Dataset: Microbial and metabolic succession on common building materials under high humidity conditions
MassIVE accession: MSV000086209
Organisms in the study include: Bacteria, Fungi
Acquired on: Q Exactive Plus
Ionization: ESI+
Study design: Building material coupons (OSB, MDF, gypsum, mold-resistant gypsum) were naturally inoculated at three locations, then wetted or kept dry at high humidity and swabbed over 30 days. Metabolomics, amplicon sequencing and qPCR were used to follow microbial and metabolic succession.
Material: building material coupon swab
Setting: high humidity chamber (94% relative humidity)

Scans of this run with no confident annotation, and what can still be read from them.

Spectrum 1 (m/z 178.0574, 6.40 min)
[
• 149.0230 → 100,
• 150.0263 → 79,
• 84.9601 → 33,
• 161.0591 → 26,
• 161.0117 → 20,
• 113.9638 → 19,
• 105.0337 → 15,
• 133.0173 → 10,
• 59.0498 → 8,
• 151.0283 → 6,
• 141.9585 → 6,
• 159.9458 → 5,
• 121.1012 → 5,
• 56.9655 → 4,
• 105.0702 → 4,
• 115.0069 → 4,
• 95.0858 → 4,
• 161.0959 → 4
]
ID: Mass differences fit C2H4 to 150.0263. Fragments with one fitting formula: 59.0498 C3H7O+. No confident formula. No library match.

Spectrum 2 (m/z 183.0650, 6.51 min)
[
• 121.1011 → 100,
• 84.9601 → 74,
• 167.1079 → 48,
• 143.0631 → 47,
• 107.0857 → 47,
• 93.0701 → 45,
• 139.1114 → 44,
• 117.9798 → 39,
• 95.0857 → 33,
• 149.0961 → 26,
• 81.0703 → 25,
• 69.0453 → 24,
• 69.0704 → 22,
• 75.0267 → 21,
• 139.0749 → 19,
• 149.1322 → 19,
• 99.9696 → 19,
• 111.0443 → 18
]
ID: C9H11O4+; most likely C9H10O4 as [M+H]+. No structure assigned. Much of the strong signal is not assigned to this ion.

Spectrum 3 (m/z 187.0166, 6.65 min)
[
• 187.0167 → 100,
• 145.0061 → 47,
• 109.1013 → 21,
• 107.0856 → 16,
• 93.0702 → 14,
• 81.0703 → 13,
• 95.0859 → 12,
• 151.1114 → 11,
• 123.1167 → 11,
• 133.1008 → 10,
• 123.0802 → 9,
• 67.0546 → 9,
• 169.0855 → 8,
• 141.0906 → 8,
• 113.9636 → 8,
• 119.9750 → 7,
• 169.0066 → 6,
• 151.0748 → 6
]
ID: [M+H]+ of C6H6N2O3S; a weak lead is 2-acetamido-1,3-thiazole-4-carboxylic acid, CC(=O)Nc1nc(C(=O)O)cs1 or something close to it.

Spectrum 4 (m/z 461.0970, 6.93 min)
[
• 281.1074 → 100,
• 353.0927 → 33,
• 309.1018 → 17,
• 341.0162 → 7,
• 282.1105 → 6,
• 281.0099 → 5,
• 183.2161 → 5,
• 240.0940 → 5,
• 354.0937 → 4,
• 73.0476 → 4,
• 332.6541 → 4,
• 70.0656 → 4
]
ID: Ranked ion formulas (unconfirmed): C14H26N2O11PS+ (84% of fragment height); C16H21N4O10S+ (84% of fragment height). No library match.

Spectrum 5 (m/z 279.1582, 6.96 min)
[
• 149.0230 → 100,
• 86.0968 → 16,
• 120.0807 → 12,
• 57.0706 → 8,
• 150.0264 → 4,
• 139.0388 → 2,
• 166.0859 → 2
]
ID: Fragments with one fitting formula: 120.0807 C8H10N+, 86.0968 C5H12N+, 57.0706 C4H9+. Possible markers: 86.0968 (leucine or isoleucine immonium). No confident formula. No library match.

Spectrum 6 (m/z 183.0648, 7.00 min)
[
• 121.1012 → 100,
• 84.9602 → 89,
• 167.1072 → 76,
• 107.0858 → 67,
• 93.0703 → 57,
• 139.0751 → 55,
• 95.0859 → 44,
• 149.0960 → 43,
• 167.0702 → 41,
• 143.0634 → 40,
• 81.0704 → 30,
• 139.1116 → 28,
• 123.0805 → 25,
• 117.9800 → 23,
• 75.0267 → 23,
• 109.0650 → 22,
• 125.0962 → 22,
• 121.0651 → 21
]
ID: C9H11O4+; most likely C9H10O4 as [M+H]+. No structure assigned. Much of the strong signal is not assigned to this ion.

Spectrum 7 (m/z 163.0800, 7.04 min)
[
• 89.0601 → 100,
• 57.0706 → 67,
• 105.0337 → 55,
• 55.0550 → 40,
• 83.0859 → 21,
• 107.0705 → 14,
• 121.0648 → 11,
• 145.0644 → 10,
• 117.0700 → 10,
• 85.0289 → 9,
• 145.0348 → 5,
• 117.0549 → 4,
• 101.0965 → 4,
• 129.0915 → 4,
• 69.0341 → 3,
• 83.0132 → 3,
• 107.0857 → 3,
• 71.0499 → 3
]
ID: Fragments with one fitting formula: 89.0601 C4H9O2+, 83.0859 C6H11+, 57.0706 C4H9+, 55.0550 C4H7+. Possible markers: 89.0601 (polyethylene glycol unit). No confident formula. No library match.

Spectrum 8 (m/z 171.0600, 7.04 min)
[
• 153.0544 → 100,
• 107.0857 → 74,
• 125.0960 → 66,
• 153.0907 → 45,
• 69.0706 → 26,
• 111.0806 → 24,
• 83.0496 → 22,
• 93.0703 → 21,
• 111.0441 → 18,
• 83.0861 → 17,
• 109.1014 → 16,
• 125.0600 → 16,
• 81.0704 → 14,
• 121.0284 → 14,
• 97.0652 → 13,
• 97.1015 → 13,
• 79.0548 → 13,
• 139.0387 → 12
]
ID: Fragments with one fitting formula: 111.0806 C7H11O+, 97.0652 C6H9O+, 93.0703 C7H9+, 83.0861 C6H11+, 83.0496 C5H7O+, 81.0704 C6H9+, 79.0548 C6H7+, 69.0706 C5H9+. No confident formula. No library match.

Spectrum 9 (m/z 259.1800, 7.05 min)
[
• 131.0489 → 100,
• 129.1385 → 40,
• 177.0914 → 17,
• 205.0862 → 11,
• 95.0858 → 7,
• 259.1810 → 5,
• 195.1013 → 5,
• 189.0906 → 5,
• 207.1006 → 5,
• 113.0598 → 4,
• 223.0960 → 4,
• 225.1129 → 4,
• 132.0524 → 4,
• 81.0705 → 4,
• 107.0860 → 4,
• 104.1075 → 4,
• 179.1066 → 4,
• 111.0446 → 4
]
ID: Best ion formula, uncertain: C16H23N2O+. Confidence 0.60.
Structure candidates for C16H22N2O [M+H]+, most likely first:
CC1CN(C(=O)C=Cc2ccccc2)C(C)CN1C, p=38%
other, p=62%
Annotated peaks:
259.1810 = precursor
131.0489 = C9H7O+
129.1385 = C7H17N2+
95.0858 = C7H11+
81.0705 = C6H9+

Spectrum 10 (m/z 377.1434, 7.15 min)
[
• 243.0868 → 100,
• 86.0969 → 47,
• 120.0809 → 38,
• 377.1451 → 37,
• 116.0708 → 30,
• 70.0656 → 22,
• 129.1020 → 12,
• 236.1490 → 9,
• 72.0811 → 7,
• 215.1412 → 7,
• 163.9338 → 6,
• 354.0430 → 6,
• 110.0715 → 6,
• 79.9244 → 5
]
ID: [M+H]+ of C17H20N4O6; best candidate, uncertain: Riboflavin, Cc1cc2nc3c(=O)[nH]c(=O)nc-3n(CC(O)C(O)C(O)CO)c2cc1C. Confidence 0.69.
Structure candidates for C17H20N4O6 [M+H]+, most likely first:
Riboflavin, Cc1cc2nc3c(=O)[nH]c(=O)nc-3n(CC(O)C(O)C(O)CO)c2cc1C, p=69%
Cc1cc2nc(-c3nnco3)c(=O)n(CC(O)C(O)C(O)CO)c2cc1C, p=8%
Cc1cccc2c1nc1c(=O)n(C)c(=O)nc-1n2CC(O)C(O)C(O)CO, p=7%
Cc1cc2nc3[nH]c(=O)n(CC(O)C(O)C(O)CO)c(=O)c3nc2cc1C, p=6%
other, p=10%
Annotated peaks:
377.1451 = precursor
129.1020 = C6H13N2O+
120.0809 = C8H10N+
116.0708 = C5H10NO2+
110.0715 = C5H8N3+
86.0969 = C5H12N+
72.0811 = C4H10N+
70.0656 = C4H8N+

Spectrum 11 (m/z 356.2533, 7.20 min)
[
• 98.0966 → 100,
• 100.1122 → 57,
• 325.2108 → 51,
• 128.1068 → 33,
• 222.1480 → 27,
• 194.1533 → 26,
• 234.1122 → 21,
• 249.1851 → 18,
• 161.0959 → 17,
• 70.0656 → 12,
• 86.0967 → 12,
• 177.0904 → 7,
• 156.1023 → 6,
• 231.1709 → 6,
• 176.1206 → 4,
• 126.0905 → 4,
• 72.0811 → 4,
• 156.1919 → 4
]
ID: Best ion formula, uncertain: C18H34N3O4+. Confidence 0.63.
Annotated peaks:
325.2108 = C17H29N2O4+ (CH5N lost)
249.1851 = C16H25O2+
231.1709 = C11H23N2O3+
222.1480 = C13H20NO2+
194.1533 = C12H20NO+
177.0904 = C11H13O2+
161.0959 = C11H13O+
156.1023 = C8H14NO2+
128.1068 = C7H14NO+
100.1122 = C6H14N+
98.0966 = C6H12N+
86.0967 = C5H12N+
70.0656 = C4H8N+

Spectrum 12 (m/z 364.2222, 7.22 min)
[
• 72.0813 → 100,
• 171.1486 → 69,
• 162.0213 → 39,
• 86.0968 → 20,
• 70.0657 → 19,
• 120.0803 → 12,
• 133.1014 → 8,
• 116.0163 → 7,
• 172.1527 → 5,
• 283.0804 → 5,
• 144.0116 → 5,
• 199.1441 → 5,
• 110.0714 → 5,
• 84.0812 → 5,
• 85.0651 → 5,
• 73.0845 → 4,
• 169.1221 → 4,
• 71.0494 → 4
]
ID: [M+H]+ of C19H29N3O4; probably Val-Val-Phe, CC(C)C(N)C(=O)NC(C(=O)NC(Cc1ccccc1)C(=O)O)C(C)C or a near isomer. Class: Polypeptides. Confidence 0.71.
Structure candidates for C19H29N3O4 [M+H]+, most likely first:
Val-Val-Phe, CC(C)C(N)C(=O)NC(C(=O)NC(Cc1ccccc1)C(=O)O)C(C)C, p=71%
other, p=29%
Annotated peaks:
199.1441 = C10H19N2O2+
171.1486 = C9H19N2O+
169.1221 = C10H17O2+
133.1014 = C10H13+
120.0803 = C8H10N+
110.0714 = C5H8N3+
86.0968 = C5H12N+
85.0651 = C5H9O+
84.0812 = C5H10N+
72.0813 = C4H10N+
71.0494 = C4H7O+
70.0657 = C4H8N+

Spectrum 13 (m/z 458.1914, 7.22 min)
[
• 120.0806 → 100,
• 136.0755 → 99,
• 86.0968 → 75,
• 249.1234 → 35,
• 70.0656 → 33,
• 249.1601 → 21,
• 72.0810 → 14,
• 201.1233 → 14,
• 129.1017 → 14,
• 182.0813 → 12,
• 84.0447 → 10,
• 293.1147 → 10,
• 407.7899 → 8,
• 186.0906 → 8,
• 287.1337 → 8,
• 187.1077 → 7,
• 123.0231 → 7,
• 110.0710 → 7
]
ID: [M+H]+ of C23H27N3O7; a weak lead is Phe-Tyr-Glu, NC(Cc1ccccc1)C(=O)NC(Cc1ccc(O)cc1)C(=O)NC(CCC(=O)O)C(=O)O or something close to it. Confidence 0.52.
Structure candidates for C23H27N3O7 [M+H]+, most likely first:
Phe-Tyr-Glu, NC(Cc1ccccc1)C(=O)NC(Cc1ccc(O)cc1)C(=O)NC(CCC(=O)O)C(=O)O, p=22%
Tyr-Phe-Glu, NC(Cc1ccc(O)cc1)C(=O)NC(Cc1ccccc1)C(=O)NC(CCC(=O)O)C(=O)O, p=11%
other, p=67%
Annotated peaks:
293.1147 = C14H17N2O5+
249.1601 = C14H21N2O2+
249.1234 = C13H17N2O3+
201.1233 = C9H17N2O3+
187.1077 = C8H15N2O3+
186.0906 = C12H12NO+
182.0813 = C9H12NO3+
136.0755 = C8H10NO+
129.1017 = C6H13N2O+
120.0806 = C8H10N+
110.0710 = C5H8N3+
86.0968 = C5H12N+
84.0447 = C4H6NO+
72.0810 = C4H10N+
70.0656 = C4H8N+

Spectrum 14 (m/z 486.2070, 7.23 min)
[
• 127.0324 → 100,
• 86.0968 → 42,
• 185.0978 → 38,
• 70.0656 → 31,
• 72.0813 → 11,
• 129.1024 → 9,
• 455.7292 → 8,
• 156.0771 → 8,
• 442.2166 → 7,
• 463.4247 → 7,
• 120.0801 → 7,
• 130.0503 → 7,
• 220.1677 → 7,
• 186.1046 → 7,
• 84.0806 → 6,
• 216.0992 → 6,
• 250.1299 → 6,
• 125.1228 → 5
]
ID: Fragments with one fitting formula: 130.0503 C5H8NO3+, 129.1024 C6H13N2O+, 120.0801 C8H10N+, 86.0968 C5H12N+, 84.0806 C5H10N+, 72.0813 C4H10N+, 70.0656 C4H8N+. Possible markers: 86.0968 (leucine or isoleucine immonium), 70.0656 (proline immonium). No confident formula. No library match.

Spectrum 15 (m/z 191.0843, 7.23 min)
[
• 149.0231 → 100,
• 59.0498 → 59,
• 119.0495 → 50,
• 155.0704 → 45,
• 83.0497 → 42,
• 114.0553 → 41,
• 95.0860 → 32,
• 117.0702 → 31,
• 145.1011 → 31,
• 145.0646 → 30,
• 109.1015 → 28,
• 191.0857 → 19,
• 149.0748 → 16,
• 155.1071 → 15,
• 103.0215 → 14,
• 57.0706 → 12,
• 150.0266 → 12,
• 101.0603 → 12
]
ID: Best ion formula, uncertain: C7H15N2O2S+. The call may need more than this one scan.
